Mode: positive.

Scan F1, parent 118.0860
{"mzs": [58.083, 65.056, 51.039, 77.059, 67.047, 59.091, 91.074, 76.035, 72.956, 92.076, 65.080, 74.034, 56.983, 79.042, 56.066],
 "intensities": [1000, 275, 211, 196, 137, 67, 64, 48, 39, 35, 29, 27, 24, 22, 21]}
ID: Composition C5H12NO2+; not identified further. Some main peaks are unassigned, so the spectrum may be mixed. Eluted at 49 s.

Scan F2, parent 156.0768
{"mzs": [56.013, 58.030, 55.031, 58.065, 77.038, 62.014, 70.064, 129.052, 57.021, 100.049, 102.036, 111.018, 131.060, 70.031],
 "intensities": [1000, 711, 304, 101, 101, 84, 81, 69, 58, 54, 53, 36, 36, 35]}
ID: C6H10N3O2+; most likely C6H9N3O2 as [M+H]+. No structure assigned. Eluted at 59 s.

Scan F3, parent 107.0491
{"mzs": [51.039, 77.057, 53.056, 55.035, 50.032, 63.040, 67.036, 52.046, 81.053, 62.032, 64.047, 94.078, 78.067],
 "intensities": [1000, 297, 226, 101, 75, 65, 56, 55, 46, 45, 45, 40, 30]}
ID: Ion formula probably C7H7O+. Some main peaks are unassigned, so the spectrum may be mixed. Eluted at 64 s.

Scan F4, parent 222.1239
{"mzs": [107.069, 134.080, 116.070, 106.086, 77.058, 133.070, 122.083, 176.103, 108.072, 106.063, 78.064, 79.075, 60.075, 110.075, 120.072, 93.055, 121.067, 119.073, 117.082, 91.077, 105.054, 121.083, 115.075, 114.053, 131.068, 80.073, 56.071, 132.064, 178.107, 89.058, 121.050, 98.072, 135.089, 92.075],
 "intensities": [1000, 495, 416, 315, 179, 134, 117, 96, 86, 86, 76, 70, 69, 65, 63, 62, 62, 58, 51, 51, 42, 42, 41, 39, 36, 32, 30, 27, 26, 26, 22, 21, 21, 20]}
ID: Low-mass fragments fit 116.070 C5H10NO2+, 106.086 C4H12NO2+, 91.077 C4H11O2+. No formula scored well. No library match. Eluted at 64 s.

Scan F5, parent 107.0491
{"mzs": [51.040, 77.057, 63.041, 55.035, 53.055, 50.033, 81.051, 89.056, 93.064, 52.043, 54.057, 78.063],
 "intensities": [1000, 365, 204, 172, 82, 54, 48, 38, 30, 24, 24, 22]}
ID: Ion formula probably C7H7O+. Some main peaks are unassigned, so the spectrum may be mixed. Eluted at 65 s.

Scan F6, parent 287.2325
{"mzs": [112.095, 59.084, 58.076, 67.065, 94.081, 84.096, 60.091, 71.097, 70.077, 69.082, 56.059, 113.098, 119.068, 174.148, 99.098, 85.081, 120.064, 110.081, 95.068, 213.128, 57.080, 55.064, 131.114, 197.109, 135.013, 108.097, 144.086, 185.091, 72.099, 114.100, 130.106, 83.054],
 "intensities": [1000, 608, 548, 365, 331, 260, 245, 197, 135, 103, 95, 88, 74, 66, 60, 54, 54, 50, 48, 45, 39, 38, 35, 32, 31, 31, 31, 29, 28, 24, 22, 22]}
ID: Low-mass fragments fit 120.064 C4H10NO3+, 59.084 C4H11+. No formula scored well. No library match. Eluted at 62 s.

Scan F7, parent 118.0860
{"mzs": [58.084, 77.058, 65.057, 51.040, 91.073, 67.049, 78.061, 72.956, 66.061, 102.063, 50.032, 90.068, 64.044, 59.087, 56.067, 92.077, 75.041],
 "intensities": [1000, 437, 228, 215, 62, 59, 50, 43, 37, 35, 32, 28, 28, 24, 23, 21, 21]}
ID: Composition C5H12NO2+; not identified further. Some main peaks are unassigned, so the spectrum may be mixed. Eluted at 49 s.

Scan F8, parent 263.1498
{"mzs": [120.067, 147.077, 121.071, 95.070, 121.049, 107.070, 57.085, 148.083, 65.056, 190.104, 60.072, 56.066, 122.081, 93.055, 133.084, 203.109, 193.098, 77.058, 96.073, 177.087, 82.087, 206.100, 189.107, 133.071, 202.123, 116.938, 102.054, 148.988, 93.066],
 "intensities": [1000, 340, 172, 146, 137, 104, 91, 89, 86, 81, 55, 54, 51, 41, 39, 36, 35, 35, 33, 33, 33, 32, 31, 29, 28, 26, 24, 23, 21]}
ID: Low-mass fragments fit 107.070 C4H11O3+. No formula scored well. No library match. Eluted at 60 s.

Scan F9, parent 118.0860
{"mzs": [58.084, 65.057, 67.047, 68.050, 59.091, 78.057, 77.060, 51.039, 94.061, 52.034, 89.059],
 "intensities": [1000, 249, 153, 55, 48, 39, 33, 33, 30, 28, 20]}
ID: Composition C5H12NO2+; not identified further. Some main peaks are unassigned, so the spectrum may be mixed. Eluted at 52 s.

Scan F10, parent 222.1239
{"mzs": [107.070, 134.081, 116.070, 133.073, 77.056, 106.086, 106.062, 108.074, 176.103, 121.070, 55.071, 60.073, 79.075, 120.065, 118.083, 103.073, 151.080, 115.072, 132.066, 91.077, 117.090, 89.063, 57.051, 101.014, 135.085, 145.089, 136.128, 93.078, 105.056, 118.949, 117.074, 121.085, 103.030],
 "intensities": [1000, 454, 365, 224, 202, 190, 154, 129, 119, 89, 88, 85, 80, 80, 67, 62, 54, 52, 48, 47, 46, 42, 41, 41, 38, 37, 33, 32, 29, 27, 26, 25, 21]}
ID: Low-mass fragments fit 116.070 C5H10NO2+, 106.086 C4H12NO2+. No formula scored well. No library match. Eluted at 65 s.

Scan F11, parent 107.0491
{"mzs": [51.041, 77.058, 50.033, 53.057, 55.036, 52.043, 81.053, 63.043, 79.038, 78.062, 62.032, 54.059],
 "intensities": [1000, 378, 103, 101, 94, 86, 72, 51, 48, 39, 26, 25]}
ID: Ion formula probably C7H7O+. Some main peaks are unassigned, so the spectrum may be mixed. Eluted at 64 s.

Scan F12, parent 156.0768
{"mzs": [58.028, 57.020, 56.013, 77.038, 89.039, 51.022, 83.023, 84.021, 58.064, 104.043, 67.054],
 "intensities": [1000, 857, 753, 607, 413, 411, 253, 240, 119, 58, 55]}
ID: C6H10N3O2+; most likely C6H9N3O2 as [M+H]+. No structure assigned. (p = 0.70). Eluted at 60 s.
Peak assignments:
  83.023 C3H3N2O+ (C3H7NO lost)
  67.054 C5H7+ (CH3N3O2 lost)
  58.064 C3H8N+ (C3H2N2O2 lost)
  58.028 C2H4NO+ (C4H6N2O lost)
  56.013 C2H2NO+
  51.022 C4H3+

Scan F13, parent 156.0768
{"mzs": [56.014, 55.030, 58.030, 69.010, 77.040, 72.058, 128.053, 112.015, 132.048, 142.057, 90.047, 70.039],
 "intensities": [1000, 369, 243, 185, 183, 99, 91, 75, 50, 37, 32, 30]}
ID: C6H10N3O2+; most likely C6H9N3O2 as [M+H]+. No structure assigned. (p = 0.85). Eluted at 59 s.
Peak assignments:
  112.015 C3H2N3O2+ (C3H8 lost)
  69.010 C2HN2O+ (C4H9NO lost)
  58.030 C2H4NO+ (C4H6N2O lost)
  56.014 C2H2NO+
  55.030 C2H3N2+

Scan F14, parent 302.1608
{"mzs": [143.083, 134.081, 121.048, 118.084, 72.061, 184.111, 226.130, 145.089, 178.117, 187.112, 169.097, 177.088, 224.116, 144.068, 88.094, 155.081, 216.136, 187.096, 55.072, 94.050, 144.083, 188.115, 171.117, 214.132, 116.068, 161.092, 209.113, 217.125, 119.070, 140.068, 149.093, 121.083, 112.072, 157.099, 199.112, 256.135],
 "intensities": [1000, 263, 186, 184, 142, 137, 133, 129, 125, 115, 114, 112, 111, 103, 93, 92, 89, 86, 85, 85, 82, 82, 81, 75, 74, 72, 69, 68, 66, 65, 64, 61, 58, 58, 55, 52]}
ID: Precursor loses C6H6 to 224.116. Low-mass fragments fit 171.117 C13H15+, 119.070 C5H11O3+. No formula scored well. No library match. Eluted at 51 s.

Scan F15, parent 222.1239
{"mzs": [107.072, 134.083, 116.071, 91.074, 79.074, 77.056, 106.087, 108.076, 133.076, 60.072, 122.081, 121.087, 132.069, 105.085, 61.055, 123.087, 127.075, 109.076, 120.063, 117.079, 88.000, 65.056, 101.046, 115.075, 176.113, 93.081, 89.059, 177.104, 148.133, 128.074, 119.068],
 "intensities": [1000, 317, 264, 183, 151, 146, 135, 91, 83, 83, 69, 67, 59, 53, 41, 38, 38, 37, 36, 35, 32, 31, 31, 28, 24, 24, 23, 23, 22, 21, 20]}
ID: Low-mass fragments fit 116.071 C5H10NO2+, 106.087 C4H12NO2+. Tentative formulas, best first: C11H16N3O2+ (64% of fragment height). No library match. Eluted at 65 s.

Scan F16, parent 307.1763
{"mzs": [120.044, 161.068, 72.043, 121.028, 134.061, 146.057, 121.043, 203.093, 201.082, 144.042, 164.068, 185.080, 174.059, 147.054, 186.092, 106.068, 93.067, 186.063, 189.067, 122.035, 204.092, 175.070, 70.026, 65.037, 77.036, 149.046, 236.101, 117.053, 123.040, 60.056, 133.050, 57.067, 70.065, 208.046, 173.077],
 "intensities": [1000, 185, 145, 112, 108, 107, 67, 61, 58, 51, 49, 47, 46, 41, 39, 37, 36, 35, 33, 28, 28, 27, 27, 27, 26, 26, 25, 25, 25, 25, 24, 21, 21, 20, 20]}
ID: Low-mass fragments fit 72.043 C3H6NO+. Tentative formulas, best first: C15H23N4O3+ (73% of fragment height). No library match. Eluted at 60 s.

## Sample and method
Species named by the depositors: Marine sponges, algae and tunicates
Study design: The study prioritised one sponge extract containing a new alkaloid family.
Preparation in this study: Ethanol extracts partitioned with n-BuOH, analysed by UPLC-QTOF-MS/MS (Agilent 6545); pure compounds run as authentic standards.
Material: marine sponge n-BuOH extract
Method: UPLC-QTOF MS/MS, Agilent 6545
Extract: n-BuOH partition of EtOH extract
Data set: Marine Specimens Lab
